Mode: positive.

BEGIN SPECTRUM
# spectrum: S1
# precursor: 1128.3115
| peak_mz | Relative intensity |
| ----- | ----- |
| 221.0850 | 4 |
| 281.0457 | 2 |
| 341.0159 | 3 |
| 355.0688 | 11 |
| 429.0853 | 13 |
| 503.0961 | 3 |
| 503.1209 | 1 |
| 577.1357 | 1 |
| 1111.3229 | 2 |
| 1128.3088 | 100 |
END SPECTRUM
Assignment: Likely siloxane background ion. Estimated probability 0.95. RT = 10.2 min

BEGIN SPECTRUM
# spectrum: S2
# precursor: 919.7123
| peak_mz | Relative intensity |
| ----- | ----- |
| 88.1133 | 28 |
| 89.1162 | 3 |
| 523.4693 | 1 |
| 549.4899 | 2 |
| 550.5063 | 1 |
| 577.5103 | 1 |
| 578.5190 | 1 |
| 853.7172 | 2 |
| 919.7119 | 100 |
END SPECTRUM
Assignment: Ion formula C57H100KO6+; adduct and structure open. This ion alone may not settle the call. RT = 10.3 min

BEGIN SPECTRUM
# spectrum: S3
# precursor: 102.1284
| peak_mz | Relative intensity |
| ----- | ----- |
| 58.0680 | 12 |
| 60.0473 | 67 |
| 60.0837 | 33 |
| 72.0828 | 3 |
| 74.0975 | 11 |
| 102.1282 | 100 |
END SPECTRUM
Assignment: C6H16N+; most likely C6H15N as [M+H]+. No structure assigned. RT = 11.2 min

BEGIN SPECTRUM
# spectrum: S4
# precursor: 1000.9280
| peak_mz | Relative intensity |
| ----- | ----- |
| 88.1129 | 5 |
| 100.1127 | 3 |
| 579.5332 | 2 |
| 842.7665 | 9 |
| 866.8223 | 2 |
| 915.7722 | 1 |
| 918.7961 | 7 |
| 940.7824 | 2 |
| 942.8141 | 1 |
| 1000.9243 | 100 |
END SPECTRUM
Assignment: Small ions: 100.1127 C6H14N+, 88.1129 C5H14N+. RT = 11.0 min

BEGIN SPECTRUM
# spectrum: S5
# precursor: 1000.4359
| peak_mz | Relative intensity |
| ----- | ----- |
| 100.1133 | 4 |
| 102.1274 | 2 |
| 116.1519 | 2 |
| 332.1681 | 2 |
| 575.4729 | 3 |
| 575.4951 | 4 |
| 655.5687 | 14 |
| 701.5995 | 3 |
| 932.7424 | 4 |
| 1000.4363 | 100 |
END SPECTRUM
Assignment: Small ions: 102.1274 C6H16N+, 100.1133 C6H14N+. RT = 10.5 min

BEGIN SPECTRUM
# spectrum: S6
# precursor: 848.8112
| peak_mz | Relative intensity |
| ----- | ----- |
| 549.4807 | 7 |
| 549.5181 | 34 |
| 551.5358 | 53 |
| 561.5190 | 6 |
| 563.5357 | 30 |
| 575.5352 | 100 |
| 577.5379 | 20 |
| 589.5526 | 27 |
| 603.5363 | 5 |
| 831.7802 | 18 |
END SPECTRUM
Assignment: Tentative composition C54H106NO5+. A better scan would help confirm this. RT = 10.9 min

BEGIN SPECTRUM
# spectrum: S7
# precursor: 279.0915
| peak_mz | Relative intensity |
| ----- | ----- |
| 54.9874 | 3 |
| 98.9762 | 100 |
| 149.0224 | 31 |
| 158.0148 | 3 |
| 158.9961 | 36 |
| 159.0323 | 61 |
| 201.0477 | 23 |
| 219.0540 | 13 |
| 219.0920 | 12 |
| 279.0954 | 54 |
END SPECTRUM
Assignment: Likely metal adduct ion. Estimated probability 0.56. RT = 11.1 min

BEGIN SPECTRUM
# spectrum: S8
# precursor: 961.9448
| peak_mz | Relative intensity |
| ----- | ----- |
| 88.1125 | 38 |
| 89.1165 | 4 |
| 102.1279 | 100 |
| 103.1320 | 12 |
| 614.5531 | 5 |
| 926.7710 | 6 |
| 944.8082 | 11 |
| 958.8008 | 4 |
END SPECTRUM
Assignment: Small ions: 102.1279 C6H16N+, 88.1125 C5H14N+. RT = 10.7 min

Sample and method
Organism listed for the study: Homo sapiens
Study: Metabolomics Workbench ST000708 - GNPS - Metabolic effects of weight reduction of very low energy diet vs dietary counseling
